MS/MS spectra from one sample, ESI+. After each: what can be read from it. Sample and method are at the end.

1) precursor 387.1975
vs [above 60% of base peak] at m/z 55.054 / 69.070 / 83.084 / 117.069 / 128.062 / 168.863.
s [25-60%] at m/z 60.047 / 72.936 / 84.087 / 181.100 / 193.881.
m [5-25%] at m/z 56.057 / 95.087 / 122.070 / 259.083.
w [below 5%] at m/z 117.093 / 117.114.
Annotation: Small ions: 122.070 C6H8N3+, 117.069 C9H9+, 69.070 C5H9+, 55.054 C4H7+. RT 3.4 min.

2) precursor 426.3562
vs [above 60% of base peak] at m/z 85.028 [C4H5O2+].
m [5-25%] at m/z 55.055 [C4H7+] / 60.080 [C3H10N+] / 81.069 [C6H9+] / 86.034 / 93.068 / 97.990 / 107.984 / 123.116 [C9H15+] / 213.077.
w [below 5%] at m/z 97.100 / 137.124 / 164.072 / 186.930.
Annotation: Probably CAR 18:1, C25H48NO4, as [M]+. Confidence 0.83. RT 3.4 min.

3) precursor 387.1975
vs [above 60% of base peak] at m/z 55.054 [C4H7+] / 67.054 [C5H7+] / 69.069 [C5H9+].
s [25-60%] at m/z 59.049 [C3H7O+] / 81.069 / 83.086 [C6H11+] / 133.082 [C7H11F2+] / 157.002 / 175.014.
m [5-25%] at m/z 60.046 / 189.060 / 197.056 / 207.123 [C9H19O5+] / 239.812 / 242.185 / 268.825 / 327.179.
Annotation: Best ion formula, uncertain: C20H29F2O5+. Confidence 0.53. RT 3.4 min.
Possible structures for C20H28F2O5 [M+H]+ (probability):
CCCCCC(O)C#CC1C2CC(=CCCCC(=O)O)OC2C(F)(F)C1O 17%
other 83%

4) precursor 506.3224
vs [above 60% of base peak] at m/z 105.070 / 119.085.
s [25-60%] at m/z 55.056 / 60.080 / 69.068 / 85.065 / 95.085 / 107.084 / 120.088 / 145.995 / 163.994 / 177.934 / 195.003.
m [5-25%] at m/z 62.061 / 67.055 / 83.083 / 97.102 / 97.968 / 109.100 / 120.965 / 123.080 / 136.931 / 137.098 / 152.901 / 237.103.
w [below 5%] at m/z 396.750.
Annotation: Best ion formula, uncertain: C25H49NO7P+. A better scan would help confirm this. RT 3.4 min.

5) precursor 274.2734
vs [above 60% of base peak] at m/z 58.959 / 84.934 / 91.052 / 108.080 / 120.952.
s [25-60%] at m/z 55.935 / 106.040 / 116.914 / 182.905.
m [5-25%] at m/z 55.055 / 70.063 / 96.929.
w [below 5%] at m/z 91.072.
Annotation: The ion is C16H36NO2+. A better scan would help confirm this. Some main peaks are unassigned, so the spectrum may be mixed. RT 3.4 min.

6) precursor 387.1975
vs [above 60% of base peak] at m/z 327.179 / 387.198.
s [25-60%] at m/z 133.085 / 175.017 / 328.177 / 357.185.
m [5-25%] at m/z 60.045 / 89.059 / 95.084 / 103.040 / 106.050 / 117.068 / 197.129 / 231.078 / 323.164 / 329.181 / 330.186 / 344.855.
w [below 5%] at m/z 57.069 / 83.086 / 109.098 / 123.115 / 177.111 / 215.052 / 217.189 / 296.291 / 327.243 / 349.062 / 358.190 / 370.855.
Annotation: Mass differences fit CH2O to 357.185. Small ions: 106.050 C3H8NO3+, 89.059 C4H9O2+, 60.045 C2H6NO+. RT 3.4 min.

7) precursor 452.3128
vs [above 60% of base peak] at m/z 84.081 [C5H10N+] / 280.299 [C19H38N+].
s [25-60%] at m/z 57.070 [C4H9+].
m [5-25%] at m/z 55.054 [C4H7+] / 56.050 [C3H6N+] / 57.034 [C3H5O+] / 58.065 [C3H8N+] / 62.061 [C2H8NO+] / 69.069 [C5H9+] / 70.065 [C4H8N+] / 75.044 [C3H7O2+] / 83.086 [C6H11+] / 85.102 [C6H13+] / 86.087 / 88.078 / 98.096 [C6H12N+] / 98.984 [H4O4P+] / 155.013 / 252.264 / 278.282 / 281.301 / 282.302 / 298.315.
w [below 5%] at m/z 56.027 / 82.065 / 89.059 / 95.085 / 116.069 / 140.951 / 151.047 / 182.149 / 195.003 / 234.063 / 296.805 / 299.312 / 332.170.
Annotation: Tentatively the lipid LPE O-17:1 (C22H46NO6P, [M+H]+). Confidence 0.63. RT 3.4 min.

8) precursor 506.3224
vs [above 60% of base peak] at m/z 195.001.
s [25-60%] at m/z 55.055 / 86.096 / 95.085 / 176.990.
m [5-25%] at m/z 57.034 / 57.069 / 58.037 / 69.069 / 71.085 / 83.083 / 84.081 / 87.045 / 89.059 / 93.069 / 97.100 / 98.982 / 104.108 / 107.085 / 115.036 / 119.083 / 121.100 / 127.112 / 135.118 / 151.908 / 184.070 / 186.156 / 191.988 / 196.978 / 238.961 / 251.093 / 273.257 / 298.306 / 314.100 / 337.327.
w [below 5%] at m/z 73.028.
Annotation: Best ion formula, uncertain: C25H49NO7P+. A better scan would help confirm this. RT 3.4 min.

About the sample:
Species: Tunicata
Mass spectrometer: 6545 Q-TOF LC/MS
Preparation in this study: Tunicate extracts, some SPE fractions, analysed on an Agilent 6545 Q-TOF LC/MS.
Method: Agilent 6545 Q-TOF LC/MS
Material: tunicate
Title: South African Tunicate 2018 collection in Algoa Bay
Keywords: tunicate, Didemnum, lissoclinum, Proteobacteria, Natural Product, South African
